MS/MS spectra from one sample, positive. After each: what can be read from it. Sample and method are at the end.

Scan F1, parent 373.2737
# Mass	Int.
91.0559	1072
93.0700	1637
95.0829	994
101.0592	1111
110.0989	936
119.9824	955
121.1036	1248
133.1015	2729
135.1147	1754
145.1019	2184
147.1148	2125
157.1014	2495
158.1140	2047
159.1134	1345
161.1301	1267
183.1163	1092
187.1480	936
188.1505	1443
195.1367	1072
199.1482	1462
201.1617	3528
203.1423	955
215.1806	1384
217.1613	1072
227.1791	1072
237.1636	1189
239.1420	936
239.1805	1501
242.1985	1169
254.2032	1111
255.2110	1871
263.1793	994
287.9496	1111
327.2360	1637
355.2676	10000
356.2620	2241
Composition C24H37O3+; not identified further. RT = 5.6 min

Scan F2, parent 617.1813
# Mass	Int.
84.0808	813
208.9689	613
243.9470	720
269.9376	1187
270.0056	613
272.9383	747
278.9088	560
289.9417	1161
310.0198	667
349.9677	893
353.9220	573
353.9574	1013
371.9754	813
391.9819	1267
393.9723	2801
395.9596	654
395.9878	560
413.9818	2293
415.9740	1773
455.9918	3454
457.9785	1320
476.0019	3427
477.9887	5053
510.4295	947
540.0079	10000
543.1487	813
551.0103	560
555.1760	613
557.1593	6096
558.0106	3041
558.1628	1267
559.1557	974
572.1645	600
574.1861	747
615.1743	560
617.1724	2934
Precursor loses C2H4O2 to 557.1593. Fragments with one fitting formula: 84.0808 C5H10N+. RT = 5.8 min

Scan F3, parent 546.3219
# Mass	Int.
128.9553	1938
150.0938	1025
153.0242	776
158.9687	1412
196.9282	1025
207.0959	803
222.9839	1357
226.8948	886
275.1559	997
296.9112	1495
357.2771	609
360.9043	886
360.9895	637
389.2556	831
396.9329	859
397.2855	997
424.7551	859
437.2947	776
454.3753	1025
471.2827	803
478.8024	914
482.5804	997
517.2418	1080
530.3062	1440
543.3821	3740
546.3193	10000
Composition C29H49NNaO5S+; not identified further. Another ion of the same compound would help confirm this. RT = 5.8 min

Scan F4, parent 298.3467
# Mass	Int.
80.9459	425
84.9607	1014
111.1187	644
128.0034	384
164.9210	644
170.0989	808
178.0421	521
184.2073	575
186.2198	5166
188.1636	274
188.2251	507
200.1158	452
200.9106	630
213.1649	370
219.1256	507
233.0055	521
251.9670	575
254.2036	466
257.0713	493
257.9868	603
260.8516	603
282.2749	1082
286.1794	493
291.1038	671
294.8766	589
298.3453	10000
Ion formula probably C20H44N+. RT = 5.8 min

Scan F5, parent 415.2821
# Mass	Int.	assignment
80.9474	114
107.0859	376	C8H11+
109.1018	218	C8H13+
119.0843	112
121.1005	120	C9H13+
133.0992	155
135.1175	174	C10H15+
137.0962	196	C9H13O+
147.1160	202	C11H15+
148.1153	128
149.0928	180	C8H14NaO+
149.1325	278	C11H17+
161.1334	365
167.1063	120	C10H15O2+
179.1053	112
199.1450	114
203.1805	120	C15H23+
215.1752	112
218.1638	114
219.1759	120
223.1689	117	C14H23O2+ (loss of C10H17NaO2)
225.1671	155
229.1910	169
243.2086	204
247.1685	316	C16H23O2+ (loss of C8H17NaO2)
248.1726	182
257.2274	180	C19H29+ (loss of C5H11NaO4)
261.1901	256
275.1954	297
340.2733	172	C22H37NaO+•
357.2797	883	C24H37O2+ (loss of H3NaO2)
358.2871	665	C24H38O2+•
359.2180	125	C20H32NaO4+ (loss of C4H8)
397.2633	134
413.2413	163
415.2832	10000	precursor
Likely Deoxycholic acid, CC(CCC(=O)O)C1CCC2C3CCC4CC(O)CCC4(C)C3CC(O)C12C or a close isomer (C24H40O4, [M+Na]+). (p = 0.82). RT = 5.9 min.
Chance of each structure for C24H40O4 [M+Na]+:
- Deoxycholic acid, CC(CCC(=O)O)C1CCC2C3CCC4CC(O)CCC4(C)C3CC(O)C12C (28%)
- Isodeoxycholic acid, CC(CCC(=O)O)C1CCC2C3C(O)CC4CCCCC4(C)C3CC(O)C12C (9%)
- CC(CCC(=O)O)C1CCC2C3CCC4CC(O)CCC4(C)C3C(O)CC12C (7%)
- CC(CCC(=O)O)C1CC(O)C2C3CCC4CC(O)CCC4(C)C3CCC12C (6%)
- Avideoxycholic acid, CC(CCC(=O)O)C1C(O)CC2C3CCC4CC(O)CCC4(C)C3CCC21C (4%)
- none of these (46%)

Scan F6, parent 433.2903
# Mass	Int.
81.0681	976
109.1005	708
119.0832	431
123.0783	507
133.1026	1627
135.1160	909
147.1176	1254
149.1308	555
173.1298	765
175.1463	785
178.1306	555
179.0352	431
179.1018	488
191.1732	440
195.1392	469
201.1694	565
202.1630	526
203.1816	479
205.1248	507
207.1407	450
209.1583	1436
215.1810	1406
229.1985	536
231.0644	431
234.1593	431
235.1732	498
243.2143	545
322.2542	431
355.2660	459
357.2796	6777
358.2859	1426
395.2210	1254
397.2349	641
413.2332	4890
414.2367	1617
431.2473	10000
Ion formula probably C24H42NaO5+. Another ion of the same compound would help confirm this. Some main peaks are unassigned, so the spectrum may be mixed. RT = 6.0 min

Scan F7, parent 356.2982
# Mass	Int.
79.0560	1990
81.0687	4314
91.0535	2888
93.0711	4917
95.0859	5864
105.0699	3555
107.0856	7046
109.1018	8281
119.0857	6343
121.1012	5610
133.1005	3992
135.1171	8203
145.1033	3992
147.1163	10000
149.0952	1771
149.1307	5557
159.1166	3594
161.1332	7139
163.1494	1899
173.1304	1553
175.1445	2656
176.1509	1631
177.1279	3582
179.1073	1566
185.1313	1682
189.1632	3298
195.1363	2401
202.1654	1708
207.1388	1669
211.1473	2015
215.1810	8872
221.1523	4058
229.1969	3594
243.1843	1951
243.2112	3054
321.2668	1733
Fragments with one fitting formula: 147.1163 C11H15+, 135.1171 C10H15+, 133.1005 C10H13+, 121.1012 C9H13+, 119.0857 C9H11+, 109.1018 C8H13+, 107.0856 C8H11+, 105.0699 C8H9+, 95.0859 C7H11+, 91.0535 C7H7+. Often a marker: 91.0535 (benzyl or tropylium); isomers are possible. RT = 6.0 min

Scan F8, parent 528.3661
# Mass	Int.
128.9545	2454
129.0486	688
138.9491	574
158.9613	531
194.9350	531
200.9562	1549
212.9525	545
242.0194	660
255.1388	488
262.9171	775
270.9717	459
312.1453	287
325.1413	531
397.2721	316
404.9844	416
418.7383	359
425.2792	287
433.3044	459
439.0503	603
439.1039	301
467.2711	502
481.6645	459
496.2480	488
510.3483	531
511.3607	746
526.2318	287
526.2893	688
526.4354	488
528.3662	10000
Composition C30H51NNaO5+; not identified further. This scan alone may not settle the call. RT = 6.2 min

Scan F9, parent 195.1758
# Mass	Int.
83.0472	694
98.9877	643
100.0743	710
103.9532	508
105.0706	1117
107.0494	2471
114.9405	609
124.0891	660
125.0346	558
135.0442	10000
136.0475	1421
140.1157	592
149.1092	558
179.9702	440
C13H23O+; most likely C13H22O as [M+H]+. No structure assigned. Some main peaks are unassigned, so the spectrum may be mixed. RT = 6.2 min

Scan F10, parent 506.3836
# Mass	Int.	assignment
86.0973	2825	C5H12N+
87.0968	522
93.0688	677
95.0868	609
107.0870	1306
121.1021	842	C9H13+
123.0811	677	C8H11O+
128.9543	1141
132.1026	10000	C6H14NO2+
133.1028	542
137.0950	571	C9H13O+
147.1130	958
149.1275	832
163.1195	542
170.1185	571
172.1184	754
175.1438	522
177.1314	928
191.1441	551	C13H19O+
199.1541	522
211.1454	1132
215.1797	590	C16H23+
225.1651	1219
229.1574	1915	C16H21O+
229.1935	1141	C17H25+
230.1653	600
239.1828	900
245.1990	532
321.2558	2428
322.2586	1016
339.2659	3713
360.2616	638
429.3381	561	C28H45O3+ (loss of C2H7NO2)
437.2694	745
470.3605	4380	C30H48NO3+ (loss of 2 H2O)
471.3623	1750
Tentatively Ile-DCA, CCC(C)C(NC(=O)CCC(C)C1CCC2C3CCC4CC(O)CCC4(C)C3CC(O)C12C)C(=O)O or a related isomer (C30H51NO5, [M+H]+). Class: Steroids and steroid derivatives. This scan alone may not settle the call. (p = 0.51). RT = 6.2 min.
Chance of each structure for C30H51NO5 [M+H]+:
- leucinodeoxycholic acid, CC(C)CC(NC(=O)CCC(C)C1CCC2C3CCC4CC(O)CCC4(C)C3CC(O)C12C)C(=O)O (15%)
- CC(C)CC(NC(=O)CCC(C)C1CCC2C3CC(O)C4CC(O)CCC4(C)C3CCC12C)C(=O)O (in silico) (4%)
- Ile-DCA, CCC(C)C(NC(=O)CCC(C)C1CCC2C3CCC4CC(O)CCC4(C)C3CC(O)C12C)C(=O)O (3%)
- none of these (78%)

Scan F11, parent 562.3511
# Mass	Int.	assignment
79.8692	189
82.9428	216
90.9814	166
128.9525	157
161.0189	189
164.9171	166
166.9592	90
184.8903	171
188.0670	944	C9H11NNaO2+
215.0166	139
222.8805	162
236.9183	153
280.8425	126
296.1835	171	C14H27NNaO4+
313.0185	153
320.1211	189
383.9718	153
396.2912	144	C26H38NO2+ (loss of C7H11NaO3)
397.2325	247	C23H34NaO4+ (loss of C10H15NO)
397.2737	1123	C26H37O3+ (loss of C7H12NNaO2)
398.2706	359	C25H36NO3+ (loss of C8H13NaO2)
399.2758	418
415.3033	166	C24H42NNaO3+•
416.2682	162	C27H37NaO2+•
418.2122	144	C25H31NaO4+•
429.1302	99
493.2081	108
544.3390	566	C33H47NNaO4+ (loss of H2O)
545.3439	764	C33H48NNaO4+•
560.1597	139
562.3508	10000	precursor
Tentatively Phe-DCA, CC(CCC(=O)NC(Cc1ccccc1)C(=O)O)C1CCC2C3CCC4CC(O)CCC4(C)C3CC(O)C12C or a related isomer (C33H49NO5, [M+Na]+). Class: Steroids and steroid derivatives. (p = 0.63). RT = 6.2 min.
Chance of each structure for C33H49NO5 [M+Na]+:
- Phenylalanine conjugated chenodeoxycholic acid, CC(CCC(=O)NC(Cc1ccccc1)C(=O)O)C1CCC2C3C(O)CC4CC(O)CCC4(C)C3CCC12C (14%)
- Phe-DCA, CC(CCC(=O)NC(Cc1ccccc1)C(=O)O)C1CCC2C3CCC4CC(O)CCC4(C)C3CC(O)C12C (8%)
- COC(=O)C(NC(=O)CCC(C)C1CCC2C3CCC4CC(O)CCC4(C)C3CC(O)C12C)c1ccccc1 (5%)
- none of these (73%)

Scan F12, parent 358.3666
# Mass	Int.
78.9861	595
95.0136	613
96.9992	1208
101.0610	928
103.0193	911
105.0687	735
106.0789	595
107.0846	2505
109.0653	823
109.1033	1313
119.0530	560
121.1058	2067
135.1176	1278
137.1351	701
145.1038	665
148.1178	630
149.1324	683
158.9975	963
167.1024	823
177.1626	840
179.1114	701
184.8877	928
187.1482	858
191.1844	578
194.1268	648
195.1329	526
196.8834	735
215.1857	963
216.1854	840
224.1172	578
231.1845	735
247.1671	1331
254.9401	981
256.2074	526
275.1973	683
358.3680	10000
Ion formula probably C22H48NO2+. This scan alone may not settle the call. RT = 6.3 min

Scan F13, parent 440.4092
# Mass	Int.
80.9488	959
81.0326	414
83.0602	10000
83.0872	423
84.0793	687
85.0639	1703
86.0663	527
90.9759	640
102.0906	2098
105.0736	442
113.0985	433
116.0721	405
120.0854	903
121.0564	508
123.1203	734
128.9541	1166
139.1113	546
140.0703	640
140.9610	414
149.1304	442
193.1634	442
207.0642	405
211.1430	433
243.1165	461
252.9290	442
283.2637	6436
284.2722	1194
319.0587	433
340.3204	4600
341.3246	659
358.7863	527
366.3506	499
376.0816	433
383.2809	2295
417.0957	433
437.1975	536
Ion formula probably C27H54NO3+. RT = 6.3 min

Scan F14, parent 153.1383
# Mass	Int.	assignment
77.0382	704	C6H5+ (loss of C3H12N2)
110.0961	528	C7H12N+ (loss of C2H5N)
123.1061	1256
124.0996	905
125.1067	829	C7H13N2+ (loss of C2H4)
126.1086	1206
153.1391	10000	precursor
Composition C9H17N2+; not identified further. (p = 0.91). RT = 6.3 min

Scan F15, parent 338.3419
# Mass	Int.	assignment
79.0540	2124	C6H7+
81.0702	4883	C6H9+
82.0727	1155
83.0486	1019	C5H7O+
83.0848	10000	C6H11+
84.0876	981
85.1009	3018	C6H13+
86.0618	1714
86.0977	1155
93.0695	4038	C7H9+
95.0860	3528	C7H11+
97.0653	2162	C6H9O+
97.1009	5874	C7H13+
100.0770	2323
107.0855	1193	C8H11+
109.1002	2037	C8H13+
111.0804	3850	C7H11O+
111.1170	3467	C8H15+
114.0919	2496	C6H12NO+
121.1011	2385	C9H13+
123.1154	919
125.0958	2249	C8H13O+
125.1337	1428
128.1083	3379
135.1153	1143
139.1112	2211	C9H15O+ (loss of C13H29N)
142.1239	1876
149.1333	4272	C11H17+ (loss of C11H27NO)
163.1492	944
167.1392	1553
177.1673	944
184.1699	1404	C11H22NO+ (loss of C11H22)
226.2204	870
268.2576	1193
303.3068	2634
338.3421	1354	precursor
C22H44NO+; most likely C22H43NO as [M+H]+. No structure assigned. Class: Fatty Acyls. (p = 0.95). RT = 6.4 min

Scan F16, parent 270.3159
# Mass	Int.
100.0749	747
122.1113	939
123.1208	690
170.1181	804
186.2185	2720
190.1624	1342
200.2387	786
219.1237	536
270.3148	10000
Ion formula probably C18H40N+. RT = 6.4 min

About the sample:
Organism or sample type: Bifidobacterium angulatum
MS platform: maXis
Preparation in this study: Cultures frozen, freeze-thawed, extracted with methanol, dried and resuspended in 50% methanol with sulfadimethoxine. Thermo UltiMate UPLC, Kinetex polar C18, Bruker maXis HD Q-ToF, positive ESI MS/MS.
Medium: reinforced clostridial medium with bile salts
Extract: methanol
Material: bacterial culture
Time: 72 h anaerobic incubation
Strain: Bifidobacterium angulatum F16_22
Method: polar C18 reverse phase, positive ESI, maXis Q-ToF
Dataset: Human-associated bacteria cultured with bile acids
